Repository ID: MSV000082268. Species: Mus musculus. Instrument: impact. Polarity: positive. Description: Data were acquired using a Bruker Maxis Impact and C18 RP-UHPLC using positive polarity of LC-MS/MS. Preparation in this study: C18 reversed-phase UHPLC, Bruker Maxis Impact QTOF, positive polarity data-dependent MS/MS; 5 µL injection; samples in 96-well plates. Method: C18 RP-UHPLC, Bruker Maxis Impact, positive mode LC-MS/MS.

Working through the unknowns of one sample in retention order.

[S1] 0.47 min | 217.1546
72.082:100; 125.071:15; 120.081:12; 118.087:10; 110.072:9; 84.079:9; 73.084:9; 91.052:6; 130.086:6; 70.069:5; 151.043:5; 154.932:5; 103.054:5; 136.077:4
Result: The ion is C10H21N2O3+. This scan alone may not settle the call.

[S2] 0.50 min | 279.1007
133.031:100 C5H9O2S+; 84.045:73 C4H6NO+; 120.081:59; 168.066:45 C8H10NO3+; 104.054:43 C4H10NS+; 150.059:32 C5H12NO2S+; 130.050:21 C5H8NO3+; 102.055:16 C4H8NO2+; 129.102:15; 216.070:10 C9H14NO3S+ (loss of CH5NO2); 130.088:9; 122.057:8; 110.072:8; 170.063:8 C8H12NOS+; 147.112:7 C6H15N2O2+; 84.081:7 C5H10N+; 114.056:6 C5H8NO2+; 103.055:6 C8H7+
Result: [M+H]+ of C10H18N2O5S, probably gamma-Glutamylmethionine, CSCCC(NC(=O)CCC(N)C(=O)O)C(=O)O. Class: Carboxylic acids and derivatives.
Ranked candidates for C10H18N2O5S [M+H]+: gamma-Glutamylmethionine, CSCCC(NC(=O)CCC(N)C(=O)O)C(=O)O 0.78; none of these 0.22

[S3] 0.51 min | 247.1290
136.062:100 C7H8N2O+•; 84.044:47 C4H6NO+; 184.097:32 C9H14NO3+ (loss of CH5NO2); 120.082:17; 110.070:11; 175.117:11; 130.050:10 C5H8NO3+; 86.098:10; 130.086:10 C6H12NO2+; 156.101:9 C8H14NO2+ (loss of C2H5NO3); 84.083:8; 72.080:7 C4H10N+; 147.112:6 C6H15N2O2+; 70.066:6; 137.061:6; 93.046:5; 121.084:5; 230.098:5
Result: Likely formula C10H18N2O5 ([M+H]+, ion C10H19N2O5+). Class: Carboxylic acids and derivatives. This scan alone may not settle the call.
Ranked candidates for C10H18N2O5 [M+H]+: gamma-glutamylvaline, CC(C)C(NC(=O)CCC(N)C(=O)O)C(=O)O 0.40; 2-amino-5-[[(1S)-1-carboxybutyl]amino]-5-oxopentanoic acid, CCCC(NC(=O)CCC(N)C(=O)O)C(=O)O 0.05; none of these 0.55

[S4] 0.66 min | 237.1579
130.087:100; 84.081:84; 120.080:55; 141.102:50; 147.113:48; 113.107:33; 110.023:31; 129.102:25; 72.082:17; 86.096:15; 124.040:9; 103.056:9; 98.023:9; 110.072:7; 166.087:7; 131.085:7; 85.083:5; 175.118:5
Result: Fragments with one fitting formula: 147.113 C6H15N2O2+, 141.102 C7H13N2O+, 131.085 C10H11+, 130.087 C6H12NO2+, 113.107 C6H13N2+, 110.023 C5H4NO2+, 98.023 C4H4NO2+, 86.096 C5H12N+, 84.081 C5H10N+. Possible markers: 86.096 (leucine or isoleucine immonium), 84.081 (lysine or pipecolate immonium).

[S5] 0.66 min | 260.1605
84.046:100; 86.097:95 C5H12N+; 132.102:37 C6H14NO2+; 242.151:32 C11H20N3O3+ (loss of H2O); 175.120:27; 197.130:26; 83.062:19; 84.080:16 C5H10N+; 196.146:14; 129.066:13 C5H9N2O2+; 120.082:11; 101.072:10; 110.071:8 C5H8N3+; 116.074:8; 243.134:7 C11H19N2O4+ (loss of NH3); 129.105:7; 130.096:6; 198.122:6
Result: Likely formula C11H21N3O4 ([M+H]+, ion C11H22N3O4+). Class: Carboxylic acids and derivatives. This scan alone may not settle the call.
Ranked candidates for C11H21N3O4 [M+H]+: Gln-Leu, CC(C)CC(NC(=O)C(N)CCC(N)=O)C(=O)O 0.49; Gln-Ile, CCC(C)C(NC(=O)C(N)CCC(N)=O)C(=O)O 0.04; none of these 0.47

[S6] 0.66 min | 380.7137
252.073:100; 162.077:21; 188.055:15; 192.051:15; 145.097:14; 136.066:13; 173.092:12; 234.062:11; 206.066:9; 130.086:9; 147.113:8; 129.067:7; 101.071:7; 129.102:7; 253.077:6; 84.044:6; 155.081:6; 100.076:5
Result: Fragments with one fitting formula: 173.092 C7H13N2O3+, 147.113 C6H15N2O2+, 145.097 C6H13N2O2+, 130.086 C6H12NO2+, 101.071 C4H9N2O+, 100.076 C5H10NO+, 84.044 C4H6NO+.

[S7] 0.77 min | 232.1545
85.029:100 C4H5O2+; 110.072:38; 86.097:22 C5H12N+; 132.081:19 C9H10N+; 170.057:15; 159.090:14; 130.066:14 C9H8N+; 115.053:13; 142.066:12; 144.100:12; 232.156:12 C11H22NO4+ (precursor); 120.080:9; 117.059:9; 84.082:8; 173.082:7; 83.059:7; 120.056:7; 84.044:7 C4H6NO+
Result: Tentative composition C11H22NO4+. This scan alone may not settle the call.

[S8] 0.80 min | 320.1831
116.071:100 C5H10NO2+; 136.076:40; 86.097:31 C5H12N+; 161.092:29 C6H13N2O3+; 132.103:23 C6H14NO2+; 129.102:22; 120.082:21; 187.142:20; 244.165:18 C11H22N3O3+ (loss of C2H4O3); 143.082:18 C6H11N2O2+; 233.151:18; 175.118:17; 197.129:17 C10H17N2O2+; 158.094:15; 159.092:13 C10H11N2+; 98.059:12; 169.136:12; 74.061:11
Result: Likely formula C13H25N3O6 ([M+H]+, ion C13H26N3O6+).
Ranked candidates for C13H25N3O6 [M+H]+: Ser-Thr-Ile, CCC(C)C(NC(=O)C(NC(=O)C(N)CO)C(C)O)C(=O)O 0.14; Ser-Thr-Leu, CC(C)CC(NC(=O)C(NC(=O)C(N)CO)C(C)O)C(=O)O 0.10; none of these 0.76

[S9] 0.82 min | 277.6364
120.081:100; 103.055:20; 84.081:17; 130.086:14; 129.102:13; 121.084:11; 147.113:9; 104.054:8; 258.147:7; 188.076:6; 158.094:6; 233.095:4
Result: No annotation.

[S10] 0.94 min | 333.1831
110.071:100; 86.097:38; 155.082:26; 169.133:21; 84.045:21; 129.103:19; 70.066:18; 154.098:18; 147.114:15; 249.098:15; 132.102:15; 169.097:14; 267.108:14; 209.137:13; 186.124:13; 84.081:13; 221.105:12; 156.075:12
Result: Fragments with one fitting formula: 169.097 C8H13N2O2+, 155.082 C7H11N2O2+, 132.102 C6H14NO2+, 110.071 C5H8N3+, 86.097 C5H12N+, 84.081 C5H10N+, 84.045 C4H6NO+, 70.066 C4H8N+. Possible markers: 110.071 (histidine immonium), 86.097 (leucine or isoleucine immonium), 84.045 (glutamate or glutamine fragment).

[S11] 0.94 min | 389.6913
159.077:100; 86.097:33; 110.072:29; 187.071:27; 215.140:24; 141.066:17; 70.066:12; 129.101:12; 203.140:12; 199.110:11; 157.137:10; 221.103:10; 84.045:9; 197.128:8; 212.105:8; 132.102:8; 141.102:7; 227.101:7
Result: Fragments with one fitting formula: 159.077 C6H11N2O3+, 141.102 C7H13N2O+, 141.066 C6H9N2O2+, 132.102 C6H14NO2+.

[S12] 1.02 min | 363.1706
186.124:100 C8H16N3O2+; 141.101:69 C7H13N2O+; 140.070:47 C7H10NO2+; 169.096:46; 127.086:43 C6H11N2O+; 150.055:27 C8H8NO2+; 184.107:22 C8H14N3O2+; 133.032:17 C5H9O2S+; 152.069:17; 124.075:14 C7H10NO+; 72.081:11 C4H10N+; 185.092:10 C8H13N2O3+; 132.101:10 C6H14NO2+; 259.115:9; 141.073:9; 104.053:9 C4H10NS+; 139.090:9; 157.100:8
Result: [M+H]+ of C14H26N4O5S; a weak lead is Asn-Val-Met, CSCCC(NC(=O)C(NC(=O)C(N)CC(N)=O)C(C)C)C(=O)O or something close to it. Class: Polypeptides.
Ranked candidates for C14H26N4O5S [M+H]+: Asn-Val-Met, CSCCC(NC(=O)C(NC(=O)C(N)CC(N)=O)C(C)C)C(=O)O 0.55; none of these 0.45

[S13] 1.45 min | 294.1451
120.081:100; 166.087:69 C9H12NO2+; 110.071:17 C5H8N3+; 177.105:14; 136.075:11; 223.108:8 C11H15N2O3+ (loss of C3H5NO); 101.072:8 C4H9N2O+; 149.059:7 C9H9O2+; 86.098:7; 121.085:6; 175.120:6; 103.054:5 C8H7+
Result: Likely Ala-Gly-Phe, CC(N)C(=O)NCC(=O)NC(Cc1ccccc1)C(=O)O or a close isomer (C14H19N3O4, [M+H]+). Class: Polypeptides.
Ranked candidates for C14H19N3O4 [M+H]+: Ala-Gly-Phe, CC(N)C(=O)NCC(=O)NC(Cc1ccccc1)C(=O)O 0.74; none of these 0.26

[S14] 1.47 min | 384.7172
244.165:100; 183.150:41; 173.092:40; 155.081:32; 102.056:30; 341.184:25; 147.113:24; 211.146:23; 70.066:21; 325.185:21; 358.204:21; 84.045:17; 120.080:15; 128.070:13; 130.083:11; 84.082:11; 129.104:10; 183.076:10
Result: Fragments with one fitting formula: 173.092 C7H13N2O3+, 147.113 C6H15N2O2+.

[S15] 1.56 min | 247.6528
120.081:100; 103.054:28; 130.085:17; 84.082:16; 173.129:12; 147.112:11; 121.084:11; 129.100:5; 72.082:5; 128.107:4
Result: Not annotated.

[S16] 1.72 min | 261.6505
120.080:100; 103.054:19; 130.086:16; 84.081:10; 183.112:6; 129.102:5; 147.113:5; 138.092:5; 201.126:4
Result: Unassigned.

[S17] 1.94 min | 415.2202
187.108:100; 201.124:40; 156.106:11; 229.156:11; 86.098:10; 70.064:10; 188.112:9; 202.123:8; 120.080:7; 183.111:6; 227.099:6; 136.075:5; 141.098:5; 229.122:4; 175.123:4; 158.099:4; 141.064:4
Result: Unassigned.

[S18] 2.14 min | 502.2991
502.299:100 C21H40N7O7+ (precursor); 187.146:22; 215.101:20 C7H13N5O3+•; 175.120:20; 271.177:13 C12H23N4O3+; 158.093:10 C6H12N3O2+; 86.096:9 C5H12N+; 282.179:8; 215.134:8; 372.226:7; 458.266:6; 187.109:5 C8H15N2O3+; 197.094:5 C12H11N3+•; 156.111:5; 74.060:5 C3H8NO+; 143.119:5; 484.294:5; 116.071:5 C5H10NO2+
Result: Likely formula C21H39N7O7 ([M+H]+, ion C21H40N7O7+).

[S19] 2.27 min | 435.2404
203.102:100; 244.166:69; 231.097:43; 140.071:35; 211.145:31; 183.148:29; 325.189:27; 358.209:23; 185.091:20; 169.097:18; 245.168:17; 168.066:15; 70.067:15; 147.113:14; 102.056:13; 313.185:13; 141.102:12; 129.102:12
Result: Probably not a sample metabolite as such: magnesium adduct ion, MgC15H38N3O8Na+.

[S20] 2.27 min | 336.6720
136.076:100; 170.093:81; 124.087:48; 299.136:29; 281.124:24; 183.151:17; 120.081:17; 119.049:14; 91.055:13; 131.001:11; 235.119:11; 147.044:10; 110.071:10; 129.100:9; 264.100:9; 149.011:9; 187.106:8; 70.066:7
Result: Fragments with one fitting formula: 124.087 C6H10N3+.

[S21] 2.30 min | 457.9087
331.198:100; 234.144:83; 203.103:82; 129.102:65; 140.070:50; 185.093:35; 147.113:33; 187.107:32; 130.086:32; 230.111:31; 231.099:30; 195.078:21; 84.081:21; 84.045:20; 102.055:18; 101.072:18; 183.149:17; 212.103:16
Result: Fragments with one fitting formula: 147.113 C6H15N2O2+, 140.070 C7H10NO2+, 130.086 C6H12NO2+, 102.055 C4H8NO2+, 84.081 C5H10N+. Possible markers: 84.081 (lysine or pipecolate immonium).

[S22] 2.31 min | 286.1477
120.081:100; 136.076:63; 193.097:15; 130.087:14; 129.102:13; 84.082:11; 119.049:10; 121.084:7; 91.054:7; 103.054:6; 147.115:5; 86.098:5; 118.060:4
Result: Ranked ion formulas (unconfirmed): C14H24NO3S+ (score 0.47, explains 48%). Fragments with one fitting formula: 91.054 C7H7+.

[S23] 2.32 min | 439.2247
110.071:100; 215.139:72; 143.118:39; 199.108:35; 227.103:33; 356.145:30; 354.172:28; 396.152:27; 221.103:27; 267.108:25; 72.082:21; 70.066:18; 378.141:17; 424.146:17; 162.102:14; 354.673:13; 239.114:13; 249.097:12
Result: Fragments with one fitting formula: 162.102 C9H12N3+, 143.118 C7H15N2O+, 110.071 C5H8N3+. Possible markers: 110.071 (histidine immonium).

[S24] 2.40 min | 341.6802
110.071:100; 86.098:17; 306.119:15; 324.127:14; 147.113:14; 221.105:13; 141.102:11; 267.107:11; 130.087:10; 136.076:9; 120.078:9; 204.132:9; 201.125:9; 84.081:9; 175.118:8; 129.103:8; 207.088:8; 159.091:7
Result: Fragments with one fitting formula: 110.071 C5H8N3+, 84.081 C5H10N+. Possible markers: 110.071 (histidine immonium).

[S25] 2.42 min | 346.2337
141.102:100 C7H13N2O+; 186.123:87 C8H16N3O2+; 127.087:44 C6H11N2O+; 110.072:33 C5H8N3+; 86.098:31; 152.071:29 C8H10NO2+; 169.098:27 C8H13N2O2+; 98.024:24 C4H4NO2+; 201.124:23 C9H17N2O3+; 120.081:22; 84.081:21 C5H10N+; 124.077:20; 132.103:18; 187.126:17; 130.087:16; 142.105:14; 156.103:13; 136.076:11
Result: Likely formula C16H31N3O5 ([M+H]+, ion C16H32N3O5+). Class: Polypeptides. This scan alone may not settle the call.
